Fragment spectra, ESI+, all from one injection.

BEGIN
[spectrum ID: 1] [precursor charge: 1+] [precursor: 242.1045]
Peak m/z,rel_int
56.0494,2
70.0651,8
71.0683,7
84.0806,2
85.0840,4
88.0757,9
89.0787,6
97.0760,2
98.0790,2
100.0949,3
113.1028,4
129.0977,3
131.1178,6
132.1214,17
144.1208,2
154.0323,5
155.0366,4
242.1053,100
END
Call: By mass alone: 97.0760 C5H9N2+, 88.0757 C4H10NO+, 84.0806 C5H10N+, 70.0651 C4H8N+, 56.0494 C3H6N+. No confident formula. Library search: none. Eluted at 9.7 min. Collision energy 50.

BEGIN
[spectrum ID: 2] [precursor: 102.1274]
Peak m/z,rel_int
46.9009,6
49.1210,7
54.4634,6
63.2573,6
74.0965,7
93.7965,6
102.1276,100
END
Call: Ion formula C6H16N+; adduct and structure open. This scan alone may not settle the call. Eluted at 9.7 min. Collision energy 50.

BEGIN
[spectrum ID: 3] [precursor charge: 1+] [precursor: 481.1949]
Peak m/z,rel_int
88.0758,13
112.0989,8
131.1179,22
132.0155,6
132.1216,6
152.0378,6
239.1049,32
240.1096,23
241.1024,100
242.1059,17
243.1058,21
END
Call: Possibly a dimer of the ion at 241.1024. By mass alone: 131.1179 C6H15N2O+, 88.0758 C4H10NO+. No confident formula. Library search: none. Eluted at 9.7 min. Collision energy 50.

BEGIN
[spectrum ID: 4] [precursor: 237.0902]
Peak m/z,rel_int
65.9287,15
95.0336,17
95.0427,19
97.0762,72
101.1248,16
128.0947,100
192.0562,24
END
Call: By mass alone: 97.0762 C5H9N2+. Formula candidates: C8H17N2O4S+ 0.37. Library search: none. Eluted at 9.7 min. Collision energy 50.

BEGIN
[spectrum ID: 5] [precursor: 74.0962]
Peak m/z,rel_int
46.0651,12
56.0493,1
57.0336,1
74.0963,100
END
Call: Ion formula C4H12N+; adduct and structure open. Likely class: Organonitrogen compounds. Eluted at 9.7 min. Collision energy 50.
Peak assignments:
- m/z 46.0651 C2H8N+
- m/z 74.0963 C4H12N+ (precursor)

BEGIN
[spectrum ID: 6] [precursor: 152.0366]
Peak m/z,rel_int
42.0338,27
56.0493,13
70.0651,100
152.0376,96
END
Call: C4H10NO3S+; most likely C4H9NO3S as [M+H]+. No structure assigned. Eluted at 9.7 min. Collision energy 50.
Peak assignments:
- m/z 42.0338 C2H4N+
- m/z 56.0493 C3H6N+
- m/z 70.0651 C4H8N+
- m/z 152.0376 C4H10NO3S+ (precursor)

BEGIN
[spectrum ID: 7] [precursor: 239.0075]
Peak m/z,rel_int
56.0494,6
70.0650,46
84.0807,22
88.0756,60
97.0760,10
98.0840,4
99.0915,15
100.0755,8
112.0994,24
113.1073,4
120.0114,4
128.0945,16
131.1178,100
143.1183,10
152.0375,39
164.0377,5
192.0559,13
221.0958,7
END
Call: By mass alone: 56.0494 C3H6N+. No confident formula. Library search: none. The spectrum may be mixed. Eluted at 9.7 min. Collision energy 50.

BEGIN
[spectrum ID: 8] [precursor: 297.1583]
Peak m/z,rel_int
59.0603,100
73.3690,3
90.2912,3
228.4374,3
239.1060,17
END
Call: Ion formula probably C18H21N2O2+. This scan alone may not settle the call. Eluted at 9.7 min. Collision energy 50.
Peak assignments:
- m/z 59.0603 C2H7N2+
- m/z 239.1060 C16H15O2+

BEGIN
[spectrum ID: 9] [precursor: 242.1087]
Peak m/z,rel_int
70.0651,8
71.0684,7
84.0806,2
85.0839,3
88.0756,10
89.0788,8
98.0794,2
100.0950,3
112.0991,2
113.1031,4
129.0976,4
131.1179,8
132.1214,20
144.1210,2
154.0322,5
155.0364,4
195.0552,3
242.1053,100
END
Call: No confident formula. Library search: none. Eluted at 9.7 min. Collision energy 50.

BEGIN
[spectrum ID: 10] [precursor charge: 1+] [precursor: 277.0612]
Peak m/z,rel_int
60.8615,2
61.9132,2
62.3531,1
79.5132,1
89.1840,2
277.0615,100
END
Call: Ion formula C8H18KN2O4S+; adduct and structure open. This ion alone may not settle the call. Eluted at 9.7 min. Collision energy 50.

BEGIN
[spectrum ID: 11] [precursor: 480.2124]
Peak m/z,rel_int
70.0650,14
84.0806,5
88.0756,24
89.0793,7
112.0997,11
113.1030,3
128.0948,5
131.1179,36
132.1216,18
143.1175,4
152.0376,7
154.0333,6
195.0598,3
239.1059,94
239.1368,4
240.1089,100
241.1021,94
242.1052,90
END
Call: By mass alone: 131.1179 C6H15N2O+, 88.0756 C4H10NO+, 70.0650 C4H8N+. No confident formula. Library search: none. The spectrum may be mixed. Eluted at 9.7 min. Collision energy 50.

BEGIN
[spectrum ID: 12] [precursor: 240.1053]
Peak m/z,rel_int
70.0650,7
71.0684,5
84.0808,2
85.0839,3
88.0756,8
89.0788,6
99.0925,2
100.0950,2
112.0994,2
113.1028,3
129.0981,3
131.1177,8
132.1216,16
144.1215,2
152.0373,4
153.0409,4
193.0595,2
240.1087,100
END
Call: By mass alone: 88.0756 C4H10NO+, 84.0808 C5H10N+, 70.0650 C4H8N+. No confident formula. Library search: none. The spectrum may be mixed. Eluted at 9.7 min. Collision energy 50.

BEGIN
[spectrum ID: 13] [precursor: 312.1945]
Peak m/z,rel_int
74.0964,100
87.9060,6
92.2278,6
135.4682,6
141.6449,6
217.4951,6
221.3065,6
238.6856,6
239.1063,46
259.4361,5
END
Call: Ion formula probably C20H26NO2+. This scan alone may not settle the call. Eluted at 9.7 min. Collision energy 50.
Peak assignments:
- m/z 74.0964 C4H12N+
- m/z 239.1063 C16H15O2+
Candidates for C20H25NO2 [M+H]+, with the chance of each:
- 4-(diethylamino)-2,2-diphenylbutanoic acid, CCN(CC)CCC(C(=O)O)(c1ccccc1)c1ccccc1, p=12%
- something else, p=88%

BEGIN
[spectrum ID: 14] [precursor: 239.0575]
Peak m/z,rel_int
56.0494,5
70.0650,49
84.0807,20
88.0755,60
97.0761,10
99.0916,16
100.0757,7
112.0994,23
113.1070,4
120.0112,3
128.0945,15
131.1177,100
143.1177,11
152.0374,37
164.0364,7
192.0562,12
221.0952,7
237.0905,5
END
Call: By mass alone: 100.0757 C5H10NO+, 97.0761 C5H9N2+, 84.0807 C5H10N+, 70.0650 C4H8N+, 56.0494 C3H6N+. No confident formula. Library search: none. The spectrum may be mixed. Eluted at 9.7 min. Collision energy 50.

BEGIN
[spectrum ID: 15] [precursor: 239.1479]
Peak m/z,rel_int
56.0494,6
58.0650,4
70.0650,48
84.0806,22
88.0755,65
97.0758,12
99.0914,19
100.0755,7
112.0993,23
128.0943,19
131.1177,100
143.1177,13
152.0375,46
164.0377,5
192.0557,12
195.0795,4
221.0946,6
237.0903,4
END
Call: By mass alone: 143.1177 C7H15N2O+, 131.1177 C6H15N2O+, 100.0755 C5H10NO+, 99.0914 C5H11N2+, 97.0758 C5H9N2+, 88.0755 C4H10NO+, 84.0806 C5H10N+, 70.0650 C4H8N+, 56.0494 C3H6N+. No confident formula. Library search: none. The spectrum may be mixed. Eluted at 9.7 min. Collision energy 50.

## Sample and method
Acquired on: Thermo Orbitrap Exploris 240
Run type: pooled QC
Run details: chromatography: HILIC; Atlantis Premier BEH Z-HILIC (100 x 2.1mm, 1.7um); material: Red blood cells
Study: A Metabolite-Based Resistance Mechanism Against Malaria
